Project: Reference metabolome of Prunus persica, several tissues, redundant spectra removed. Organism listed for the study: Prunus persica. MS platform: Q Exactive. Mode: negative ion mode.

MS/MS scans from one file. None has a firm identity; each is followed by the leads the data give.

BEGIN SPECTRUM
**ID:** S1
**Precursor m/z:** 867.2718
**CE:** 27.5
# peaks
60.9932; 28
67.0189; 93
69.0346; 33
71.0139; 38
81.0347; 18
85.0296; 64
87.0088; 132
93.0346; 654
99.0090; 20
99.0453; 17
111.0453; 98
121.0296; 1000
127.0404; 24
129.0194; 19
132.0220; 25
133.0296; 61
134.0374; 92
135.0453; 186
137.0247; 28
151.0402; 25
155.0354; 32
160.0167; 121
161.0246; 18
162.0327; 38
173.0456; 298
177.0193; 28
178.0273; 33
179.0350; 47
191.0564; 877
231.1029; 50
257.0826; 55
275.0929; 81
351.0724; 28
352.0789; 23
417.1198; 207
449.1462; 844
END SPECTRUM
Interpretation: Low-mass fragments fit 111.0453 C6H7O2-, 93.0346 C6H5O-, 87.0088 C3H3O3-, 85.0296 C4H5O2-, 67.0189 C4H3O-.

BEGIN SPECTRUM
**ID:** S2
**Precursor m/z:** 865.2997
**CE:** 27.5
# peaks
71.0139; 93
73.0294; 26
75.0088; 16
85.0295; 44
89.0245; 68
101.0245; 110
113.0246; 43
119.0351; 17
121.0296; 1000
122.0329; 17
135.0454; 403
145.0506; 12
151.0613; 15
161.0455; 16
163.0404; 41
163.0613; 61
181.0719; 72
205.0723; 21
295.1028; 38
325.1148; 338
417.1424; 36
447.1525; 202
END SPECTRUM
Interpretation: Low-mass fragments fit 163.0613 C6H11O5-, 101.0245 C4H5O3-, 89.0245 C3H5O3-, 71.0139 C3H3O2-.

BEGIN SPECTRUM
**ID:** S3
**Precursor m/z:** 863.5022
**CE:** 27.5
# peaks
71.0138; 190 = C3H3O2-
72.9932; 17
73.0296; 29
80.0271; 10
81.0348; 10
83.0141; 22
83.0503; 56 = C5H7O-
84.0217; 17
85.0294; 46 = C4H5O2-
87.0088; 45 = C3H3O3-
89.0245; 166 = C3H5O3-
97.0294; 34
99.0088; 10
101.0245; 131 = C4H5O3-
113.0245; 74 = C5H5O3-
119.0350; 39
125.0246; 60 = C6H5O3-
143.0354; 17
161.0456; 32
163.1130; 49 = C11H15O-
165.1288; 25
179.0561; 26
191.1082; 17
209.1188; 1000 = C12H17O3-
227.1296; 117 = C12H19O4-
235.0827; 50 = C9H15O7-
255.2334; 650 = C16H31O2-
287.0783; 10
379.1254; 68 = C15H23O11-
397.1357; 389 = C15H25O12-
415.1465; 90 = C15H27O13-
653.3803; 22
END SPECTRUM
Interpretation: Best ion formula, uncertain: C43H75O17-.

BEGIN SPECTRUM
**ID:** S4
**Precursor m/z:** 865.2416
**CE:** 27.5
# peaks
85.0298; 11
89.0247; 13
93.0347; 16
107.0139; 22
108.0221; 14
109.0296; 23
121.0296; 63 = C7H5O2-
124.0165; 13
125.0244; 12
135.0455; 18
137.0247; 11
148.0167; 11
151.0038; 98
151.0399; 28
163.0033; 22
168.0066; 17
178.9988; 49
191.0562; 40 = C7H11O6-
215.0349; 12
226.0281; 12
227.0354; 21
243.0300; 83 = C13H7O5-
254.0231; 19
255.0302; 214
256.0344; 23
271.0252; 502
272.0294; 43
273.0336; 17
283.0248; 13
300.0280; 1000 = C15H8O7-•
301.0350; 377 = C15H9O7-
302.0360; 47
355.1044; 15
463.0892; 761 = C21H19O12-
464.0908; 66
465.0927; 44
END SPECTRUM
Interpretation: Best ion formula, uncertain: C39H45O22-. Class: Flavonoids.

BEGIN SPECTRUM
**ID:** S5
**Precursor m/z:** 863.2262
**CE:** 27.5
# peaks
83.0142; 10
93.0347; 15
107.0137; 18
108.0220; 10
109.0294; 17
121.0295; 40 = C7H5O2-
135.0453; 14
148.0167; 12
151.0038; 99
163.0039; 19
178.9987; 47
191.0563; 47 = C7H11O6-
211.0407; 14
226.0281; 15
227.0356; 19
243.0301; 88 = C13H7O5-
245.0453; 16
254.0230; 21
255.0303; 231
271.0252; 524
272.0308; 28
283.0258; 11
299.0204; 12
300.0280; 1000 = C15H8O7-•
301.0357; 378 = C15H9O7-
463.0893; 806 = C21H19O12-
464.0947; 18
END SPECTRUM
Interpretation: Best ion formula, uncertain: C39H43O22-. Class: Flavonoids.

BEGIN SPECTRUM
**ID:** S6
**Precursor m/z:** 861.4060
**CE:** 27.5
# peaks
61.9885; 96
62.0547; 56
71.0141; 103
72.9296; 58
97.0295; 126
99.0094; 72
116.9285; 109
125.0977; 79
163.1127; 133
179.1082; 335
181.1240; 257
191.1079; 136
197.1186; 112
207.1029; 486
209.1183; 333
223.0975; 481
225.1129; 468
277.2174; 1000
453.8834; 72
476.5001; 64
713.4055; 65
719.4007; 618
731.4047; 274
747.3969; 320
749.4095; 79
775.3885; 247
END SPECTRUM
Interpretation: Low-mass fragments fit 125.0977 C8H13O-, 99.0094 C4H3O3-, 97.0295 C5H5O2-, 71.0141 C3H3O2-.

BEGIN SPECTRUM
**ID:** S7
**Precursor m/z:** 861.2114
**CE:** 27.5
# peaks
93.0348; 23
107.0141; 27
108.0223; 12
109.0297; 16
121.0297; 35
135.0454; 19
137.0246; 14
147.0454; 45 = C9H7O2-
148.0169; 11
151.0039; 116
163.0041; 25
165.0559; 35
173.0458; 16
178.9989; 52
191.0559; 36
203.0828; 14
211.0405; 12
226.0273; 11
227.0348; 24
229.0504; 11
243.0303; 96 = C13H7O5-
245.0462; 11
245.0932; 21
254.0210; 24
255.0302; 249
271.0253; 483
272.0310; 19
273.0408; 12
283.0246; 12
299.0194; 14
300.0280; 1000 = C15H8O7-•
301.0359; 339 = C15H9O7-
609.1477; 719 = C27H29O16-
610.1481; 16
END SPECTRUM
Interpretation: C39H41O22-; most likely C38H40O20 as [M+HCOO]-. No structure assigned. Class: Flavonoids.

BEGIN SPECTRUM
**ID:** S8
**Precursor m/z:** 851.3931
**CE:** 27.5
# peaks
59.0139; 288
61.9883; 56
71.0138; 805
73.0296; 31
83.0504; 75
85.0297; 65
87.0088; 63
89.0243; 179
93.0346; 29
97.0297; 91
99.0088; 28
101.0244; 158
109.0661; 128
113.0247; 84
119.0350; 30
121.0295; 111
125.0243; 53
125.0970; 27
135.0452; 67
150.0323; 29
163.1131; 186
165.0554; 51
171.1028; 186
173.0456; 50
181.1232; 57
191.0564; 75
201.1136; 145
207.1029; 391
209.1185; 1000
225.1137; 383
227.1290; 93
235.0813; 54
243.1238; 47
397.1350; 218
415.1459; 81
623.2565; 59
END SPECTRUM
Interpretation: Low-mass fragments fit 171.1028 C9H15O3-, 163.1131 C11H15O-, 125.0243 C6H5O3-, 113.0247 C5H5O3-, 109.0661 C7H9O-, 101.0244 C4H5O3-, 97.0297 C5H5O2-, 89.0243 C3H5O3-, 87.0088 C3H3O3-, 85.0297 C4H5O2-, 83.0504 C5H7O-, 71.0138 C3H3O2-, 59.0139 C2H3O2-.

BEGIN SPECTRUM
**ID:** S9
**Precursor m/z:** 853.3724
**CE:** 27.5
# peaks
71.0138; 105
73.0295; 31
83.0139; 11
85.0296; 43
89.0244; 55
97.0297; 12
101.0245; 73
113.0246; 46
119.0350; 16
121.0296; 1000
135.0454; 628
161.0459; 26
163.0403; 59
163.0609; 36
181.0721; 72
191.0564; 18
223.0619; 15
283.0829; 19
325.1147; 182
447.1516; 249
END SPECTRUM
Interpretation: Low-mass fragments fit 101.0245 C4H5O3-, 89.0244 C3H5O3-, 71.0138 C3H3O2-.

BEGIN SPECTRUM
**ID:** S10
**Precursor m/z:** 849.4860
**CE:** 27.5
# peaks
59.0139; 176 = C2H3O2-
71.0139; 63 = C3H3O2-
89.0245; 161 = C3H5O3-
101.0245; 177 = C4H5O3-
125.0228; 29
151.1131; 134 = C10H15O-
169.1235; 565 = C10H17O2-
169.8043; 34
213.1128; 47 = C11H17O4-
255.2335; 644 = C16H31O2-
300.7004; 37
428.9886; 38
849.4877; 1000 = C42H73O17- precursor
END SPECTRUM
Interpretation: C42H73O17-; most likely C42H74O17 as [M-H]-. No structure assigned.

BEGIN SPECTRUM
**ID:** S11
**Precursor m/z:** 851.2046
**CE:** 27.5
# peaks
108.0218; 1000 = C6H4O2-•
109.0297; 176 = C6H5O2-
121.0295; 55 = C7H5O2-
123.0453; 12
133.0297; 14
151.0404; 20
152.0117; 619 = C7H4O4-•
153.0196; 185 = C7H5O4-
163.0400; 18
227.0355; 13
255.0312; 17
284.0327; 17
285.0418; 16
419.0993; 696 = C20H19O10-
420.1046; 16
431.0980; 14
END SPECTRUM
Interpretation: Best ion formula, uncertain: C41H39O20-.

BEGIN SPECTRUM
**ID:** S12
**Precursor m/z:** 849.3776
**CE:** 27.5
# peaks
59.0139; 216 = C2H3O2-
67.0191; 21
69.0346; 77 = C4H5O-
71.0139; 169 = C3H3O2-
71.0503; 25
73.0294; 33
80.0269; 22
81.0347; 21
83.0142; 24
83.0502; 79 = C5H7O-
85.0296; 56 = C4H5O2-
87.0086; 49 = C3H3O3-
89.0245; 149 = C3H5O3-
93.0345; 77 = C6H5O-
97.0296; 22
101.0245; 134 = C4H5O3-
113.0245; 59 = C5H5O3-
119.0354; 33
121.0297; 27
125.0246; 29
125.0970; 50 = C8H13O-
145.0295; 37
151.1129; 38
161.0976; 53 = C11H13O-
163.1133; 49 = C11H15O-
165.1287; 45 = C11H17O-
173.0453; 44 = C7H9O5-
179.1083; 93 = C11H15O2-
191.0563; 29
197.1187; 708 = C11H17O3-
209.1188; 1000 = C12H17O3-
221.0667; 41 = C8H13O7-
227.1294; 32
241.1083; 44 = C12H17O5-
449.1474; 54 = C22H25O10-
849.3773; 886 = C39H61O20- precursor
END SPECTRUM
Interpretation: Best ion formula, uncertain: C39H61O20-.

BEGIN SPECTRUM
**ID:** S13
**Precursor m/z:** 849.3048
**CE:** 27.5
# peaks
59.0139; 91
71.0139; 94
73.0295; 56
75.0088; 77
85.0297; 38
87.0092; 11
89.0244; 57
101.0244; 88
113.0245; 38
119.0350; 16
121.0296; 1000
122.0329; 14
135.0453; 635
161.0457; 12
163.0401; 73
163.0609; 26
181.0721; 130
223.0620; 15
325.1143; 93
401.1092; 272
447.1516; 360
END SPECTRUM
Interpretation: Low-mass fragments fit 101.0244 C4H5O3-, 89.0244 C3H5O3-, 75.0088 C2H3O3-, 73.0295 C3H5O2-, 71.0139 C3H3O2-, 59.0139 C2H3O2-.

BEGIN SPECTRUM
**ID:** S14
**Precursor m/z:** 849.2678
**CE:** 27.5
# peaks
59.0139; 46 = C2H3O2-
71.0138; 53 = C3H3O2-
73.0294; 23
75.0087; 200 = C2H3O3-
87.0088; 87 = C3H3O3-
89.0243; 29
93.0347; 13
99.0087; 38
101.0246; 14
117.0194; 104 = C4H5O4-
121.0296; 1000 = C7H5O2-
135.0302; 43 = C4H7O5-
135.0453; 86 = C8H7O2-
149.0069; 27
163.0406; 12
191.0563; 45 = C7H11O6-
192.9962; 16
219.0510; 20
287.0680; 14
341.0886; 68 = C15H17O9-
401.1096; 760 = C17H21O11-
431.1191; 34
END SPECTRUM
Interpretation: Best ion formula, uncertain: C36H49O23-.

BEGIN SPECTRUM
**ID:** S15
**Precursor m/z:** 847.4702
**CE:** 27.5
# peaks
59.0139; 57 = C2H3O2-
71.0140; 49 = C3H3O2-
83.0506; 29
89.0246; 32
101.0246; 35
111.0818; 33
113.0245; 14
161.0463; 11
163.1131; 42 = C11H15O-
165.1285; 54 = C11H17O-
171.1029; 15
181.1237; 14
197.1188; 176 = C11H17O3-
209.1189; 1000 = C12H17O3-
211.1344; 42 = C12H19O3-
227.1296; 106 = C12H19O4-
235.0833; 36
247.2084; 11
253.0934; 88 = C9H17O8-
291.1975; 150 = C18H27O3-
309.2079; 364 = C18H29O4-
435.9346; 12
445.2093; 34
527.2857; 11
545.2979; 20
771.7206; 11
END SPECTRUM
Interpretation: Best ion formula, uncertain: C42H71O17-.
